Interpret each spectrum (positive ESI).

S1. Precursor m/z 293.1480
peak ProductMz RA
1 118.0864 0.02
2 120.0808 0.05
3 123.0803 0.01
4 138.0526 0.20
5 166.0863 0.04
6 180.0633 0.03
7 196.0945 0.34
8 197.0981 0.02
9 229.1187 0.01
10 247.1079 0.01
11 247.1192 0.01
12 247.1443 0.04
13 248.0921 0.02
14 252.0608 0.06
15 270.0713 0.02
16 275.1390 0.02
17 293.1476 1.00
Ion C13H22N2NaO4+, likely [M+Na]+ of C13H22N2O4; structure open. Class: Carboxylic acids and derivatives. This ion alone may not settle the call. Estimated probability 0.83. RT 162 s.
Peak formulas, by exact mass: m/z 293.1476 C13H22N2NaO4+ (precursor); m/z 229.1187 C10H17N2O4+ (C3H5Na lost); m/z 196.0945 C8H15NNaO3+ (C5H7NO lost); m/z 180.0633 C7H11NNaO3+; m/z 166.0863 C9H12NO2+; m/z 138.0526 C5H9NNaO2+; m/z 120.0808 C8H10N+; m/z 118.0864 C5H12NO2+

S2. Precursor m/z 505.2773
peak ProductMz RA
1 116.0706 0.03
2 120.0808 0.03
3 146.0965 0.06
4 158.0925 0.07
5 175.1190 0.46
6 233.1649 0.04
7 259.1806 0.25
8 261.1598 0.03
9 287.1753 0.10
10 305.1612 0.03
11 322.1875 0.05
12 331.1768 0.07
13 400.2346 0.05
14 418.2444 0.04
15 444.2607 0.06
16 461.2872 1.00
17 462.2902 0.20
Ion C24H37N6O6+, likely [M+H]+ of C24H36N6O6; structure open. Estimated probability 0.88. RT 163 s.
Peak formulas, by exact mass: m/z 461.2872 C23H37N6O4+ (CO2 lost); m/z 444.2607 C23H34N5O4+ (CH3NO2 lost); m/z 418.2444 C21H32N5O4+ (C3H5NO2 lost); m/z 400.2346 C21H30N5O3+; m/z 331.1768 C17H23N4O3+; m/z 322.1875 C15H24N5O3+; m/z 287.1753 C17H23N2O2+; m/z 259.1806 C16H23N2O+; m/z 233.1649 C14H21N2O+; m/z 175.1190 C6H15N4O2+; m/z 158.0925 C6H12N3O2+; m/z 146.0965 C10H12N+

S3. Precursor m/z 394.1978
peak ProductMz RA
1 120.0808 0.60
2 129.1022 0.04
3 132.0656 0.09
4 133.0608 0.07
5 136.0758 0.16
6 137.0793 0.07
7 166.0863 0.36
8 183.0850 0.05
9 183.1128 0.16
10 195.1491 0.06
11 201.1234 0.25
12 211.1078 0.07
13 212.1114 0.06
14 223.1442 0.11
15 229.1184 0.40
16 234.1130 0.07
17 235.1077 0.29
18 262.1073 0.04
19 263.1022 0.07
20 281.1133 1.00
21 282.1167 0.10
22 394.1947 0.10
Tentatively Leu-Asp-Phe, CC(C)CC(N)C(=O)NC(CC(=O)O)C(=O)NC(Cc1ccccc1)C(=O)O or a related isomer (C19H27N3O6, [M+H]+). Estimated probability 0.51. RT 164 s.
Peak formulas, by exact mass: m/z 394.1947 C19H28N3O6+ (precursor); m/z 281.1133 C13H17N2O5+; m/z 263.1022 C13H15N2O4+; m/z 235.1077 C12H15N2O3+; m/z 234.1130 C13H16NO3+; m/z 229.1184 C10H17N2O4+; m/z 223.1442 C12H19N2O2+; m/z 211.1078 C10H15N2O3+; m/z 201.1234 C9H17N2O3+; m/z 195.1491 C11H19N2O+; m/z 183.1128 C9H15N2O2+; m/z 166.0863 C9H12NO2+; m/z 136.0758 C8H10NO+; m/z 133.0608 C4H9N2O3+; m/z 132.0656 C5H10NO3+; m/z 120.0808 C8H10N+

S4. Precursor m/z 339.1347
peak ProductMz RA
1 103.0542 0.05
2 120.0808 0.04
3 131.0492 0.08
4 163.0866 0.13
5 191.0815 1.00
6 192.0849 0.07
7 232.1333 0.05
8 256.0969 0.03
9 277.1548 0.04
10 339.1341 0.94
Ion C19H19N2O4+, likely [M+H]+ of C19H18N2O4; structure open. A better scan would help confirm this. Estimated probability 0.79. RT 164 s.
Peak formulas, by exact mass: m/z 339.1341 C19H19N2O4+ (precursor); m/z 191.0815 C10H11N2O2+; m/z 163.0866 C9H11N2O+; m/z 131.0492 C9H7O+; m/z 120.0808 C8H10N+; m/z 103.0542 C8H7+

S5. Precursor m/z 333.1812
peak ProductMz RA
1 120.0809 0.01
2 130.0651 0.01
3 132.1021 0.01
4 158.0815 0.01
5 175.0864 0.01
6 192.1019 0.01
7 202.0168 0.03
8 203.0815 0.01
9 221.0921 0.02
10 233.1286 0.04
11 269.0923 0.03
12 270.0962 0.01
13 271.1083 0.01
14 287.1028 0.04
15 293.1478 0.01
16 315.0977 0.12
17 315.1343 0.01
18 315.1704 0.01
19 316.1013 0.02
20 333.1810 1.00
Tentative composition C18H25N2O4+. This ion alone may not settle the call. RT 165 s.

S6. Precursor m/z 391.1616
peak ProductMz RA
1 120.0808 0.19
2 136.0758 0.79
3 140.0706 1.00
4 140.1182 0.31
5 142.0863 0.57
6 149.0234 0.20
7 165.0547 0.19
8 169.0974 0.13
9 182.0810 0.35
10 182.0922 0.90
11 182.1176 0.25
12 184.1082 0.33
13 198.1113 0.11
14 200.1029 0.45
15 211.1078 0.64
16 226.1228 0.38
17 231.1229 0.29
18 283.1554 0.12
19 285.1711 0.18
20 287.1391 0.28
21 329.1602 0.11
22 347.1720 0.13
Ion C18H23N4O6+, likely [M+H]+ of C18H22N4O6; structure open. Estimated probability 0.85. RT 166 s.
Peak formulas, by exact mass: m/z 347.1720 C17H23N4O4+ (CO2 lost); m/z 329.1602 C17H21N4O3+ (CH2O3 lost); m/z 287.1391 C16H19N2O3+; m/z 285.1711 C16H21N4O+; m/z 283.1554 C16H19N4O+; m/z 231.1229 C11H19O5+; m/z 226.1228 C15H16NO+; m/z 211.1078 C10H15N2O3+; m/z 200.1029 C8H14N3O3+; m/z 198.1113 C8H14N4O2+•; m/z 184.1082 C8H14N3O2+; m/z 182.1176 C10H16NO2+; m/z 182.0922 C8H12N3O2+; m/z 182.0810 C9H12NO3+; m/z 169.0974 C8H13N2O2+; m/z 165.0547 C9H9O3+; m/z 149.0234 C8H5O3+; m/z 142.0863 C7H12NO2+; m/z 140.1182 C7H14N3+; m/z 140.0706 C7H10NO2+; m/z 136.0758 C8H10NO+; m/z 120.0808 C8H10N+

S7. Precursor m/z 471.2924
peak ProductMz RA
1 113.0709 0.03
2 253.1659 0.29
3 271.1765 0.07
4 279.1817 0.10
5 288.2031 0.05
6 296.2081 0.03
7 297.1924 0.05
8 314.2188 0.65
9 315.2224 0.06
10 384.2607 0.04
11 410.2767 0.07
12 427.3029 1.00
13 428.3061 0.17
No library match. No formula scored well. Neutral losses: CO2 to 427.3029. RT 168 s.

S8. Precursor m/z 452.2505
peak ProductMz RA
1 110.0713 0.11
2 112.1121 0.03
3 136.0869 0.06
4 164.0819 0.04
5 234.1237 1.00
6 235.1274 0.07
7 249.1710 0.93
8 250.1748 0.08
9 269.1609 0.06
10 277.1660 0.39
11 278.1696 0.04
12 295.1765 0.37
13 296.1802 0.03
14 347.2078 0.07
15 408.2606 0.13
Tentative composition C21H34N5O6+. Estimated probability 0.60. RT 169 s.
Peak formulas, by exact mass: m/z 408.2606 C20H34N5O4+ (CO2 lost); m/z 347.2078 C18H27N4O3+; m/z 295.1765 C14H23N4O3+; m/z 277.1660 C14H21N4O2+; m/z 269.1609 C12H21N4O3+; m/z 249.1710 C13H21N4O+; m/z 234.1237 C12H16N3O2+; m/z 136.0869 C7H10N3+; m/z 110.0713 C5H8N3+

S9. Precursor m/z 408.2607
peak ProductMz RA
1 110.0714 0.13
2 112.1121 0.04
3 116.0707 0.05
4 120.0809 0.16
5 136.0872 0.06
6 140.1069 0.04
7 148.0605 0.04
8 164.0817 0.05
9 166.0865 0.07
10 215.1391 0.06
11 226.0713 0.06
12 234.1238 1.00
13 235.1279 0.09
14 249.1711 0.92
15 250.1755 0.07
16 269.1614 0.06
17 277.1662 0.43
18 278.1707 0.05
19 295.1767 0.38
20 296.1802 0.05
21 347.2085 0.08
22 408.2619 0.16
Ion C20H34N5O4+, likely [M+H]+ of C20H33N5O4; structure open. Estimated probability 0.85. RT 170 s.
Peak formulas, by exact mass: m/z 408.2619 C20H34N5O4+ (precursor); m/z 347.2085 C18H27N4O3+ (C2H7NO lost); m/z 295.1767 C14H23N4O3+; m/z 277.1662 C14H21N4O2+; m/z 269.1614 C12H21N4O3+; m/z 249.1711 C13H21N4O+; m/z 234.1238 C12H16N3O2+; m/z 215.1391 C10H19N2O3+; m/z 166.0865 C9H12NO2+; m/z 164.0817 C8H10N3O+; m/z 136.0872 C7H10N3+; m/z 120.0809 C8H10N+; m/z 116.0707 C5H10NO2+; m/z 112.1121 C7H14N+; m/z 110.0714 C5H8N3+

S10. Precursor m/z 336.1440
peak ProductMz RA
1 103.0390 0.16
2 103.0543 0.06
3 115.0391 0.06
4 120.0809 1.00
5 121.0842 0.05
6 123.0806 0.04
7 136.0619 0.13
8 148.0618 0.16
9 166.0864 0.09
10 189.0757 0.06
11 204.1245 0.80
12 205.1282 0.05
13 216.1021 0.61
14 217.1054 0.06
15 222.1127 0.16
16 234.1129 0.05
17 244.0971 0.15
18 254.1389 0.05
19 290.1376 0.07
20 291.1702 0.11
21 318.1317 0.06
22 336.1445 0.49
Ion C17H22NO6+, likely [M+H]+ of C17H21NO6; structure open. Estimated probability 0.79. RT 173 s.
Peak formulas, by exact mass: m/z 336.1445 C17H22NO6+ (precursor); m/z 254.1389 C13H20NO4+ (C4H2O2 lost); m/z 244.0971 C14H14NO3+ (C3H8O3 lost); m/z 234.1129 C13H16NO3+; m/z 222.1127 C12H16NO3+; m/z 216.1021 C13H14NO2+; m/z 189.0757 C8H13O5+; m/z 166.0864 C9H12NO2+; m/z 123.0806 C8H11O+; m/z 120.0809 C8H10N+; m/z 115.0391 C5H7O3+; m/z 103.0543 C8H7+; m/z 103.0390 C4H7O3+

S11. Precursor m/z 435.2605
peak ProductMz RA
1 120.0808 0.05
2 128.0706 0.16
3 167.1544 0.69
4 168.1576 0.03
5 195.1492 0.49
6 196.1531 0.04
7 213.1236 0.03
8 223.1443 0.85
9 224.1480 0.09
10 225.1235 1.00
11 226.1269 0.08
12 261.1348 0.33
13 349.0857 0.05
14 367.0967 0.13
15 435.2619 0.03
Ion C22H35N4O5+, likely [M+H]+ of C22H34N4O5; structure open. Estimated probability 0.81. RT 179 s.
Peak formulas, by exact mass: m/z 435.2619 C22H35N4O5+ (precursor); m/z 261.1348 C13H17N4O2+; m/z 225.1235 C11H17N2O3+; m/z 223.1443 C12H19N2O2+; m/z 195.1492 C11H19N2O+; m/z 167.1544 C10H19N2+; m/z 128.0706 C6H10NO2+; m/z 120.0808 C8H10N+

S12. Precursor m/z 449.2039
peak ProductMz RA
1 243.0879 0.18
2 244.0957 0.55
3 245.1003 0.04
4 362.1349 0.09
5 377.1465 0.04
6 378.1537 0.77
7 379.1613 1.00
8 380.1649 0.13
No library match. Candidate ion formulas, none certain: C21H29N4O7+, score 0.11. RT 180 s.

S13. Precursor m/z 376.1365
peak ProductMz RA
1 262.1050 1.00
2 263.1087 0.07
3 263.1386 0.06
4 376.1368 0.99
Ion C17H23NNaO7+, likely [M+Na]+ of C17H23NO7; structure open. Class: Carboxylic acids and derivatives. Estimated probability 0.88. RT 188 s.
Peak formulas, by exact mass: m/z 376.1368 C17H23NNaO7+ (precursor); m/z 262.1050 C12H17NNaO4+

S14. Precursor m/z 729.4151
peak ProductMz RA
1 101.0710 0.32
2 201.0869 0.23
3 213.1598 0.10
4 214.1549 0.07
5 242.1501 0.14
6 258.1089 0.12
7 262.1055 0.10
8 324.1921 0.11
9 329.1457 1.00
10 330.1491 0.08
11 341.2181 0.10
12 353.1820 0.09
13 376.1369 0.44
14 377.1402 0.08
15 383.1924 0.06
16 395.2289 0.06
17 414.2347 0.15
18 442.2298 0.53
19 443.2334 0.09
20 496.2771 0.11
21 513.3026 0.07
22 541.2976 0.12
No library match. No formula scored well. Fragments with one fitting formula: 101.0710 C4H9N2O+. RT 188 s.

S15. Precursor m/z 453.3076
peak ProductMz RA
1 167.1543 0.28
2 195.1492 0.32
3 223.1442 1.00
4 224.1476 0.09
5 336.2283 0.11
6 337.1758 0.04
Ion C23H41N4O5+, likely [M+H]+ of C23H40N4O5; structure open. Estimated probability 0.73. RT 197 s.
Peak formulas, by exact mass: m/z 336.2283 C18H30N3O3+; m/z 223.1442 C12H19N2O2+; m/z 195.1492 C11H19N2O+; m/z 167.1543 C10H19N2+

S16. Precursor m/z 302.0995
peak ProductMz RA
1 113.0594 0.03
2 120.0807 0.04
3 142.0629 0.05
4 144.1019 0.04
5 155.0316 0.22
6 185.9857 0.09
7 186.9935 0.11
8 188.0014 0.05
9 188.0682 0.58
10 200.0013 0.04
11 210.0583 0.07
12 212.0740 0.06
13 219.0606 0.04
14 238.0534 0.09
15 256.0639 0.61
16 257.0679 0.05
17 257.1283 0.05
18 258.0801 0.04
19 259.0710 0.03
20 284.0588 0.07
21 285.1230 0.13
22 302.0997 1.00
Ion C14H17NNaO5+, likely [M+Na]+ of C14H17NO5; structure open. RT 197 s.

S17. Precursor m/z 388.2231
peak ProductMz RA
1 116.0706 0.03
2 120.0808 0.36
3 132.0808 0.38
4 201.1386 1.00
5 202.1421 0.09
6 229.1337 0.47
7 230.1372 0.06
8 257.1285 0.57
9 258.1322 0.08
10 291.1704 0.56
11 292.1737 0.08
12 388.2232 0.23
Ion C21H30N3O4+, likely [M+H]+ of C21H29N3O4; structure open. Class: Carboxylic acids and derivatives. Estimated probability 0.87. RT 199 s.
Peak formulas, by exact mass: m/z 388.2232 C21H30N3O4+ (precursor); m/z 291.1704 C16H23N2O3+ (C5H7NO lost); m/z 257.1285 C15H17N2O2+; m/z 229.1337 C14H17N2O+; m/z 201.1386 C13H17N2+; m/z 132.0808 C9H10N+; m/z 120.0808 C8H10N+

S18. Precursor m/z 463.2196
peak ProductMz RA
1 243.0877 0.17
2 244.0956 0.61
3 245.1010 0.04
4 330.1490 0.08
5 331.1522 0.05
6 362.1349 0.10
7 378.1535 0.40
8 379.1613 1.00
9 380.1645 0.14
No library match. Candidate ion formulas, none certain: C22H31N4O7+, score 0.10. RT 202 s.

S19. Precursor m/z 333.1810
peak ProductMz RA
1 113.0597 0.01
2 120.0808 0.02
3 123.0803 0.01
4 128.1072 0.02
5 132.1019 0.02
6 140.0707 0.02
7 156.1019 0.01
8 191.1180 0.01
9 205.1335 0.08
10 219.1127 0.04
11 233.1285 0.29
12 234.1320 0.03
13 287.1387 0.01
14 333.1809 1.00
Tentative composition C18H25N2O4+. Estimated probability 0.65. RT 219 s.
Peak formulas, by exact mass: m/z 333.1809 C18H25N2O4+ (precursor); m/z 233.1285 C13H17N2O2+; m/z 219.1127 C12H15N2O2+; m/z 205.1335 C12H17N2O+; m/z 140.0707 C7H10NO2+; m/z 132.1019 C6H14NO2+; m/z 128.1072 C7H14NO+; m/z 120.0808 C8H10N+

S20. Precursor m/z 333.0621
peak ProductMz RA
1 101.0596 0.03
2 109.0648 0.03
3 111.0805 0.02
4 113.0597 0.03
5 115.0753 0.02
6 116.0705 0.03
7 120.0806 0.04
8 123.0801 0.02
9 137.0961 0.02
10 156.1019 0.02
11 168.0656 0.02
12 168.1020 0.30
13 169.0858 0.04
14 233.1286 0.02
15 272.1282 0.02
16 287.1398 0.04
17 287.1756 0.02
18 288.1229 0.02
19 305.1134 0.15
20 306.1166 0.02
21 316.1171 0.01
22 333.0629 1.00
Likely Sulfadimethoxine, COc1cc(NS(=O)(=O)c2ccc(N)cc2)nc(OC)n1 (C12H14N4O4S, [M+Na]+). Class: Benzene and substituted derivatives. This ion alone may not settle the call. Estimated probability 0.73. RT 229 s.
Peak formulas, by exact mass: m/z 333.0629 C12H14N4NaO4S+ (precursor); m/z 169.0858 C9H13O3+; m/z 168.1020 C9H14NO2+; m/z 168.0656 C8H10NO3+; m/z 137.0961 C9H13O+; m/z 123.0801 C8H11O+; m/z 120.0806 C8H10N+; m/z 116.0705 C5H10NO2+; m/z 115.0753 C6H11O2+; m/z 113.0597 C6H9O2+; m/z 111.0805 C7H11O+; m/z 109.0648 C7H9O+; m/z 101.0596 C5H9O2+

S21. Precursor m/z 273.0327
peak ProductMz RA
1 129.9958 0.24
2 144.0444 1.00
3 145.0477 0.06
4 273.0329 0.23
Likely Indolokine A5, O=C(O)c1csc(C(=O)c2c[nH]c3ccccc23)n1 (C13H8N2O3S, [M+H]+). Class: Indoles and derivatives. Estimated probability 0.74. RT 283 s.
Peak formulas, by exact mass: m/z 273.0329 C13H9N2O3S+ (precursor); m/z 144.0444 C9H6NO+ (*C(=O)c1c[nH]c2ccccc12); m/z 129.9958 C4H4NO2S+ (*c1nc(C(=O)O)cs1)
Ranked candidates for C13H8N2O3S [M+H]+: Indolokine A5, O=C(O)c1csc(C(=O)c2c[nH]c3ccccc23)n1, p=74%; 1H-indole-3-carbonyl 1,3-thiazole-4-carboxylate, O=C(OC(=O)c1c[nH]c2ccccc12)c1cscn1, p=3%; none of these, p=23%

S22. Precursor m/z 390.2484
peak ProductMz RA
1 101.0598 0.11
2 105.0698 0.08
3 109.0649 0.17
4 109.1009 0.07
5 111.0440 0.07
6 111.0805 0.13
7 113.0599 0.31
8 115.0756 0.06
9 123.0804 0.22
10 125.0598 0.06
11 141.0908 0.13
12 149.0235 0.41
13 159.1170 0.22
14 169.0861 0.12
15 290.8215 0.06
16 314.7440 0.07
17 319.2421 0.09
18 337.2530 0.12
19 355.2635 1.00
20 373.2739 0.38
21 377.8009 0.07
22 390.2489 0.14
Ion C19H36NO7+, likely [M+NH4]+ of C19H32O7; structure open. A better scan would help confirm this. Estimated probability 0.74. RT 366 s.
Peak formulas, by exact mass: m/z 390.2489 C19H36NO7+ (precursor); m/z 169.0861 C9H13O3+; m/z 159.1170 C12H15+; m/z 149.0235 C8H5O3+; m/z 141.0908 C8H13O2+; m/z 125.0598 C7H9O2+; m/z 123.0804 C8H11O+; m/z 115.0756 C6H11O2+; m/z 113.0599 C6H9O2+; m/z 111.0805 C7H11O+; m/z 111.0440 C6H7O2+; m/z 109.1009 C8H13+; m/z 109.0649 C7H9O+; m/z 105.0698 C8H9+; m/z 101.0598 C5H9O2+

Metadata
Organism: Chitinophaga sp. YR573
Instrument: Q Exactive
Sample: material: culture supernatant; medium: R2A; method: C18 reverse phase, positive mode, Q Exactive; extract: methanol-water (1:1); strain: Chitinophaga sp. YR573
Project: Populus trees 153 microbial isolates
Tags: Populus tree, Plant-microbiome
